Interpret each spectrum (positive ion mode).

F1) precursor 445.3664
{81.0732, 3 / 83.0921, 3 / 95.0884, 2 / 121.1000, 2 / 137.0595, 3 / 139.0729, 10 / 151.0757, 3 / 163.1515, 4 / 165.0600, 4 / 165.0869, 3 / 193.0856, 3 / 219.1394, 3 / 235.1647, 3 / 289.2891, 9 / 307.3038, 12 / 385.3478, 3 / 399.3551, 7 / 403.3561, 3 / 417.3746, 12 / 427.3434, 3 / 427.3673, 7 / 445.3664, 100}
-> Ion formula probably C29H49O3+. This scan alone may not settle the call. Elutes at 680 s.

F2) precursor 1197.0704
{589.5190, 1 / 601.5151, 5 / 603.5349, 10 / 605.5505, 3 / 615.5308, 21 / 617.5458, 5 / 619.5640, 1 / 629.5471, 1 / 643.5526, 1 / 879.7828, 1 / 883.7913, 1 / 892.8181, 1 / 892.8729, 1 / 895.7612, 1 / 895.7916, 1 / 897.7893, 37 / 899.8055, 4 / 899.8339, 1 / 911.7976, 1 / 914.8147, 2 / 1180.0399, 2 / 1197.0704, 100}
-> Tentatively CCCCCCCCC=CCCCCCCCC(=O)OCC(OC(=O)CCCCCCCC=CCCCCCCCC)C(COC(=O)CCCCCCCC=CCCCCCCCC)OC(=O)CCCCCCCC=CCCCCCCCC or a related isomer (C76H138O8, [M+NH4]+). Elutes at 682 s.

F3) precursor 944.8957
{88.1139, 7 / 575.5017, 11 C37H67O4+ / 577.5136, 4 / 601.5179, 6 / 602.5146, 2 / 603.5286, 5 / 619.5972, 2 / 645.6146, 73 C43H81O3+ / 647.6305, 60 C43H83O3+ / 671.6295, 55 C45H83O3+ / 673.6439, 29 / 699.6611, 2 / 927.8691, 23 C61H115O5+ (NH3 lost) / 944.8849, 100}
-> Ion formula probably C61H118NO5+. Elutes at 684 s.

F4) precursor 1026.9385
{573.4840, 1 C37H65O4+ / 599.4955, 1 / 599.5121, 1 / 601.4900, 1 / 601.5161, 5 C39H69O4+ / 602.5038, 1 / 603.5279, 2 / 627.5302, 5 C41H71O4+ / 629.5447, 2 / 655.5586, 1 / 699.6046, 1 / 699.6241, 2 C46H83O4+ / 701.6434, 3 C46H85O4+ / 703.6477, 1 / 713.6329, 1 / 727.6555, 11 C48H87O4+ / 729.6749, 14 C48H89O4+ / 853.7200, 1 / 968.8572, 1 C62H114NO6+ (C4H10 lost) / 1009.9087, 7 C66H121O6+ (NH3 lost) / 1009.9535, 1 / 1026.9347, 100 C66H124NO6+ precursor}
-> Likely formula C66H120O6 ([M+NH4]+, ion C66H124NO6+). Class: Glycerolipids. Elutes at 685 s.

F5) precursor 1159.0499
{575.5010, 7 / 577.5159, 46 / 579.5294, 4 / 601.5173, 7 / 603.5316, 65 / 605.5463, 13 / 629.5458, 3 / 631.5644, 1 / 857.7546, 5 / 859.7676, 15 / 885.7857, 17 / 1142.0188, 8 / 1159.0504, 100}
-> Ion formula C73H140NO8+; adduct and structure open. Elutes at 685 s.

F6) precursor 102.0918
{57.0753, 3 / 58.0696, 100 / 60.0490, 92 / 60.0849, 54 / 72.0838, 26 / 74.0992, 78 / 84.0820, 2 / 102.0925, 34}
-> Ion formula probably C5H12NO+. Elutes at 685 s.

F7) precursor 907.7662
{265.2535, 1 C18H33O+ / 563.5279, 1 / 577.5107, 1 / 577.5367, 1 C41H69O+ / 578.5170, 5 / 579.5293, 4 C35H72NaO4+ / 580.5403, 1 / 603.5273, 1 / 603.5504, 1 / 604.5377, 4 / 605.5447, 12 C37H74NaO4+ / 606.5518, 22 / 607.5582, 14 / 607.6049, 1 C40H79O3+ / 608.5636, 15 / 625.5071, 2 / 632.5794, 1 / 633.5742, 2 / 633.6137, 2 / 634.5845, 5 / 890.8510, 2 / 907.7723, 100 C57H104NaO6+ precursor}
-> Ion formula probably C57H104NaO6+. Elutes at 686 s.

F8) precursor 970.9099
{88.1140, 3 / 391.3922, 1 / 601.5194, 11 C39H69O4+ / 603.5338, 3 C39H71O4+ / 645.6203, 2 / 647.6323, 1 / 669.6192, 2 C45H81O3+ / 671.6319, 49 C45H83O3+ / 673.6484, 47 C45H85O3+ / 697.6450, 5 C47H85O3+ / 697.6665, 1 / 699.6649, 5 C47H87O3+ / 935.9017, 1 / 953.8882, 20 C63H117O5+ (NH3 lost) / 970.8984, 100}
-> Ion formula probably C63H120NO5+. Another ion of the same compound would help confirm this. Elutes at 687 s.

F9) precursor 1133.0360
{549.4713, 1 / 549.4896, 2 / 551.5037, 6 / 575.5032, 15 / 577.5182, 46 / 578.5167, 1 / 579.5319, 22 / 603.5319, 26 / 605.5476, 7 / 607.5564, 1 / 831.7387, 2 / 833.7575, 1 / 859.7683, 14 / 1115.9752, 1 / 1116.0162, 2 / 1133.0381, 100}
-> Ion formula C71H138NO8+; adduct and structure open. Elutes at 687 s.

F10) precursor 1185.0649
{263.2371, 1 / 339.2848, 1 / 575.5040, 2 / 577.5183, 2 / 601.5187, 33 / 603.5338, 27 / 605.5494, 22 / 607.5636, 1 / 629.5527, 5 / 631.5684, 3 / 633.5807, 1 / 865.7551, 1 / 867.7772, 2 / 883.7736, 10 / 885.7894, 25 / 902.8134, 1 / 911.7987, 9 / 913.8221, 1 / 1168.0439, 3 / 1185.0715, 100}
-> Ion formula probably C75H140NO8+. The selected precursor is its M+2 isotope peak. Elutes at 690 s.

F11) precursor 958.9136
{88.1149, 3 / 102.1287, 16 / 575.4979, 9 / 577.5118, 4 / 589.5519, 3 / 601.5134, 16 / 602.5177, 5 / 603.5316, 25 C39H71O4+ / 629.5496, 11 / 631.5627, 14 C41H75O4+ / 657.5485, 3 / 659.5953, 100 C43H79O4+ / 660.6185, 3 / 661.6252, 41 / 671.6143, 3 / 673.6021, 3 / 673.6238, 7 / 673.6480, 3 / 675.6210, 3 / 685.6138, 9 / 687.6701, 8 / 941.8766, 15}
-> Ion formula probably C62H120NO5+. Elutes at 691 s.

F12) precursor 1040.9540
{575.5032, 1 C37H67O4+ / 601.5212, 9 C39H69O4+ / 603.5342, 2 C39H71O4+ / 627.5292, 1 / 629.5484, 4 C41H73O4+ / 631.5561, 1 / 655.5616, 1 C43H75O4+ / 657.5724, 1 / 685.6067, 1 / 687.6305, 1 C45H83O4+ / 689.6460, 1 C45H85O4+ / 691.6603, 1 / 713.6406, 3 C47H85O4+ / 715.6583, 3 C47H87O4+ / 719.6752, 1 / 739.6626, 1 C49H87O4+ / 741.6719, 20 C49H89O4+ / 743.6904, 17 C49H91O4+ / 767.6831, 1 / 1005.9203, 1 C67H121O5+ (H2O + NH3 lost) / 1023.9305, 7 C67H123O6+ (NH3 lost) / 1040.9532, 100 C67H126NO6+ precursor}
-> Ion formula probably C67H126NO6+. Elutes at 692 s.

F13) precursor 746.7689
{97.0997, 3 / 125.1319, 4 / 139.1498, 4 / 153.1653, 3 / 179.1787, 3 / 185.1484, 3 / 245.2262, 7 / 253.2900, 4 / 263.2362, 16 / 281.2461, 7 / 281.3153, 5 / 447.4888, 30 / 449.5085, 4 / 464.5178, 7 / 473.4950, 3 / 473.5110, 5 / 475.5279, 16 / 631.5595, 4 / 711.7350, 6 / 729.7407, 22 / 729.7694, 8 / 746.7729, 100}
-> Ion formula probably C50H100NO2+. Elutes at 694 s.

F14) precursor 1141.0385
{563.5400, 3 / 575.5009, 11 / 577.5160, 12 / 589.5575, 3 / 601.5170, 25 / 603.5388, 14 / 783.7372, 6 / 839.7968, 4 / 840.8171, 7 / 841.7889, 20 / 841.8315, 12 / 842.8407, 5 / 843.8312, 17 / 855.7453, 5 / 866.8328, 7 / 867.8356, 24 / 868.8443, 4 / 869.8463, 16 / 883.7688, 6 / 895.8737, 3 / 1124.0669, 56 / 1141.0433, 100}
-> Ion formula probably C73H138NO7+. Another ion of the same compound would help confirm this. Elutes at 695 s.

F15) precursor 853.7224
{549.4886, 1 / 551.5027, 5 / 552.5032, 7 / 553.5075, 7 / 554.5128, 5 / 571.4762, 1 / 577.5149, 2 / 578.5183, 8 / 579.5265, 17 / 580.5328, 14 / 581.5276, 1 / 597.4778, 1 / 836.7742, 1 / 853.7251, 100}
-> Ion formula C53H98NaO6+; adduct and structure open. Another ion of the same compound would help confirm this. Elutes at 698 s.

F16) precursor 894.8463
{88.1139, 7 / 262.2539, 5 C18H32N+ / 264.2708, 4 / 537.5197, 1 / 549.4819, 1 / 551.5076, 2 / 565.5508, 2 / 578.5225, 1 / 593.5511, 2 C38H73O4+ / 593.5827, 2 C39H77O3+ / 595.4681, 1 / 595.5494, 1 / 597.4839, 4 / 599.5032, 3 / 607.5693, 1 / 612.6061, 7 / 614.6194, 4 / 621.6151, 28 C41H81O3+ / 649.6519, 7 C43H85O3+ / 877.7313, 2 / 877.8445, 2 / 894.8542, 100 C56H112NO6+ precursor}
-> Ion formula probably C56H112NO6+. Elutes at 699 s.

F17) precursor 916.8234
{59.0615, 1 / 59.0698, 1 / 88.1137, 4 / 263.2457, 1 / 589.5149, 3 C36H70NaO4+ / 591.5430, 1 / 601.5120, 4 / 602.5109, 1 / 603.5289, 14 C37H72NaO4+ / 615.5234, 1 / 615.5483, 1 / 617.5504, 22 C38H74NaO4+ / 618.6086, 1 / 619.5545, 1 / 619.5741, 3 / 631.5705, 2 / 643.5291, 1 / 643.5470, 1 / 899.7773, 1 / 899.8275, 2 / 916.8239, 100 C56H111NNaO6+ precursor}
-> Ion formula probably C56H111NNaO6+. Another ion of the same compound would help confirm this. Elutes at 699 s.

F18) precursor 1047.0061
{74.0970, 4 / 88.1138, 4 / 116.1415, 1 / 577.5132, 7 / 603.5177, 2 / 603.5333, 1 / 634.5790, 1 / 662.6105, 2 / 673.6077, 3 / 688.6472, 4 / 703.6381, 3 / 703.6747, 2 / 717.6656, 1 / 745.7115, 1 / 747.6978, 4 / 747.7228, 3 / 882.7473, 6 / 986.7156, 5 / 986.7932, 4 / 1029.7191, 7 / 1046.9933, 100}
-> Ion formula probably C67H132NO6+. This scan alone may not settle the call. Elutes at 700 s.

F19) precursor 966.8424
{88.1141, 12 / 551.5149, 14 C39H67O+ / 552.4981, 33 C34H66NO4+ / 553.4900, 11 / 553.5220, 23 / 580.5405, 55 / 581.5369, 33 / 581.5624, 11 C41H73O+ / 608.5823, 13 / 663.6155, 9 / 663.6534, 11 / 664.6310, 49 / 664.6535, 16 C47H84O+• / 665.6364, 86 / 692.6592, 62 C44H86NO4+ / 693.6641, 100 / 721.6885, 15 C50H89O2+ / 881.7448, 24 C56H99NO6+• / 881.7740, 23 C61H101O3+ (CH11NO3 lost) / 884.7736, 9 C56H102NO6+ (C6H10 lost) / 906.7525, 12 / 966.8479, 86 C62H112NO6+ precursor}
-> Ion formula probably C62H112NO6+. Elutes at 702 s.

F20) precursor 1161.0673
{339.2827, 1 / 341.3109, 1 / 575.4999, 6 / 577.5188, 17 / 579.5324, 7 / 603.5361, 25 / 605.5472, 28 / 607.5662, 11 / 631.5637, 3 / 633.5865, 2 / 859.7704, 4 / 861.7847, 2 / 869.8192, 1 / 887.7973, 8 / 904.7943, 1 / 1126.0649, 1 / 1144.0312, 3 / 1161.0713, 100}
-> Ion formula probably C73H142NO8+. Elutes at 703 s.

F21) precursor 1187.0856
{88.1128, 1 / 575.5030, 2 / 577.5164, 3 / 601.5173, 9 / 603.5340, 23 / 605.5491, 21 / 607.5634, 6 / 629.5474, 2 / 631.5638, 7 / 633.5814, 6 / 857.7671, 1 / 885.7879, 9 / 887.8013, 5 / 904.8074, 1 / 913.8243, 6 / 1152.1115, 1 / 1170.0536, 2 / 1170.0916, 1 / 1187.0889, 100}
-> Ion formula probably C75H144NO8+. Elutes at 703 s.

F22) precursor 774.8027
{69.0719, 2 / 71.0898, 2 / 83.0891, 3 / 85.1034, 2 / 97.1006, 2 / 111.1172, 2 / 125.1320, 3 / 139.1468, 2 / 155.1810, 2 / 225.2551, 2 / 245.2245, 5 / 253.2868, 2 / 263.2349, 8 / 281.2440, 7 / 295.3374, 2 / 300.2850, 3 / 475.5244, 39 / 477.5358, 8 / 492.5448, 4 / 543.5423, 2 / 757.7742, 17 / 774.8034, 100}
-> Low-mass fragments fit 125.1320 C9H17+, 111.1172 C8H15+, 97.1006 C7H13+. Elutes at 714 s.

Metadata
Species: Homo sapiens
Dose: 1 uM
Method: positive ion mode
Time: 7 days
Material: white adipose tissue
Dataset: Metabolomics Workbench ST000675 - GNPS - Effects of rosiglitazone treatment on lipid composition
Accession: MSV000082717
